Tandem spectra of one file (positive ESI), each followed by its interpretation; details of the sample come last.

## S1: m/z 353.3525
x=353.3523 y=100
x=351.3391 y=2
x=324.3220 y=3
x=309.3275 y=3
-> Ion formula probably C22H45N2O+. Confidence 0.61. RT 8.6 min.
Structure candidates for C22H44N2O [M+H]+, most likely first: 40% 2-(2-heptadecyl-4,5-dihydroimidazol-1-yl)ethanol, CCCCCCCCCCCCCCCCCC1=NCCN1CCO; 9% 2-[2-(15-methylhexadecyl)-4,5-dihydroimidazol-1-yl]ethanol, CC(C)CCCCCCCCCCCCCCC1=NCCN1CCO; 51% none of these
Assigned peaks: 309.3275 C20H41N2+; 324.3220 C21H42NO+; 353.3523 C22H45N2O+ precursor

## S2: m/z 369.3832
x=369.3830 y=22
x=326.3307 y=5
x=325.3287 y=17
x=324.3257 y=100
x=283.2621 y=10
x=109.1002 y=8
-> [M+H]+ of C23H48N2O; probably Stearamidopropyl dimethylamine, CCCCCCCCCCCCCCCCCC(=O)NCCCN(C)C or a near isomer. Class: Fatty Acyls. Confidence 0.80. RT 8.7 min.
Structure candidates for C23H48N2O [M+H]+, most likely first: 80% Stearamidopropyl dimethylamine, CCCCCCCCCCCCCCCCCC(=O)NCCCN(C)C; 20% none of these
Assigned peaks: 109.1002 C8H13+; 324.3257 C21H42NO+; 369.3830 C23H49N2O+ precursor

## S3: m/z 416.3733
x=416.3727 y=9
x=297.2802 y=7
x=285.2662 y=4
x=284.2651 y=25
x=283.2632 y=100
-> Ion formula probably C24H50NO4+. Confidence 0.71. RT 8.7 min.
Assigned peaks: 283.2632 C18H35O2+; 297.2802 C19H37O2+; 416.3727 C24H50NO4+ precursor

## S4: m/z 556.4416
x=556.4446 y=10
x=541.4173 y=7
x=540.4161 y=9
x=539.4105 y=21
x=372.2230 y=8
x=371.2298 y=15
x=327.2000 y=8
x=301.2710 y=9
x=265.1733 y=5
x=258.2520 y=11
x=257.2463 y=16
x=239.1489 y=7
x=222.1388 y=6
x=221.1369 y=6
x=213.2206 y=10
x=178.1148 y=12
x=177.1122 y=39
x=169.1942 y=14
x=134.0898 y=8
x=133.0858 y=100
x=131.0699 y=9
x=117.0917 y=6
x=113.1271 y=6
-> Tentatively Octaethylene glycol monododecyl ether, CCCCCCCCCCCCOCCOCCOCCOCCOCCOCCOCCOCCO or a related isomer (C28H58O9, [M+NH4]+). Class: Organooxygen compounds. Confidence 0.60. RT 8.7 min.
Structure candidates for C28H58O9 [M+NH4]+, most likely first: 60% Octaethylene glycol monododecyl ether, CCCCCCCCCCCCOCCOCCOCCOCCOCCOCCOCCOCCO; 40% none of these
Assigned peaks: 117.0917 C6H13O2+; 131.0699 C6H11O3+; 133.0858 C6H13O3+; 169.1942 C12H25+; 213.2206 C14H29O+; 221.1369 C10H21O5+; 239.1489 C10H23O6+; 257.2463 C16H33O2+; 301.2710 C18H37O3+; 327.2000 C14H31O8+; 371.2298 C16H35O9+; 372.2230 C15H34NO9+; 539.4105 C28H59O9+; 556.4446 C28H62NO9+ precursor

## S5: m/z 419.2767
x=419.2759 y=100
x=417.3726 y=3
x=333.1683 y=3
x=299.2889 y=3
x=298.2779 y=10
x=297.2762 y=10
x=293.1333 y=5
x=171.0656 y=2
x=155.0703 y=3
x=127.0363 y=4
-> Ion formula probably C23H40NaO5+. This ion alone may not settle the call. Confidence 0.74. RT 8.6 min.
Assigned peaks: 127.0363 C4H8NaO3+; 155.0703 C8H11O3+; 171.0656 C8H11O4+; 293.1333 C14H22NaO5+; 297.2762 C19H37O2+; 333.1683 C17H26NaO5+; 419.2759 C23H40NaO5+ precursor

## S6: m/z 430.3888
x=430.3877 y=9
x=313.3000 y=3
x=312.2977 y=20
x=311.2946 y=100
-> Tentatively bis(2-hydroxyethyl)-methyl-(2-octadecanoyloxyethyl)azanium, CCCCCCCCCCCCCCCCCC(=O)OCC[N+](C)(CCO)CCO or a related isomer (C25H52NO4, [M]+). Confidence 0.62. RT 8.9 min.
Structure candidates, most likely first: 62% bis(2-hydroxyethyl)-methyl-(2-octadecanoyloxyethyl)azanium, CCCCCCCCCCCCCCCCCC(=O)OCC[N+](C)(CCO)CCO as [M]+; 4% 2-(2-prop-2-enoxyethoxy)ethyl octadecanoate, C=CCOCCOCCOC(=O)CCCCCCCCCCCCCCCCC as [M+NH4]+; 3% 2-[2-[2-(methylamino)ethoxy]ethoxy]ethyl octadecanoate, CCCCCCCCCCCCCCCCCC(=O)OCCOCCOCCNC as [M+H]+; 31% none of these
Assigned peaks: 311.2946 C20H39O2+; 430.3877 C25H52NO4+ precursor

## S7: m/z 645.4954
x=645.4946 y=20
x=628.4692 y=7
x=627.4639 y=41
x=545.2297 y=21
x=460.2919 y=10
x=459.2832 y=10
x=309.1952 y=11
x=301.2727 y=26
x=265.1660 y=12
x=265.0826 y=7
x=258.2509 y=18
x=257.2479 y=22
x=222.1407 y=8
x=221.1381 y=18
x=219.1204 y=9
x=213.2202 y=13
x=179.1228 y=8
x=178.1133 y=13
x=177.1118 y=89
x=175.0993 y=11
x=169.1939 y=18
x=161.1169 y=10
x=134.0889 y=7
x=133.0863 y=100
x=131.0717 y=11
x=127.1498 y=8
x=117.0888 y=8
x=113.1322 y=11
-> Formula candidates: C35H70N2O6P+ (score 0.35, explains 90%); C37H65N4O5+ (score 0.14, explains 91%). Small ions: 169.1939 C12H25+, 127.1498 C9H19+, 113.1322 C8H17+. RT 8.7 min.

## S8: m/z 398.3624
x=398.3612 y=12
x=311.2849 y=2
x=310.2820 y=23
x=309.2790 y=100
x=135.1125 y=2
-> Tentatively CCCCCCCCC=CCCCCCCCC(=O)OCC[N+](C)(C)CCO or a related isomer (C24H48NO3, [M]+). Confidence 0.58. RT 8.5 min.
Structure candidates for C24H48NO3 [M]+, most likely first: 58% CCCCCCCCC=CCCCCCCCC(=O)OCC[N+](C)(C)CCO; 42% none of these
Assigned peaks: 309.2790 C20H37O2+; 398.3612 C24H48NO3+ precursor

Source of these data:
Source given for the study: Homo sapiens
MS platform: maXis
Preparation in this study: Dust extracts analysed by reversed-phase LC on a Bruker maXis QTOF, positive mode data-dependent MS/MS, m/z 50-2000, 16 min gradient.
Health: no asthma
Material: child mattress dust
Title: Mattress Dust
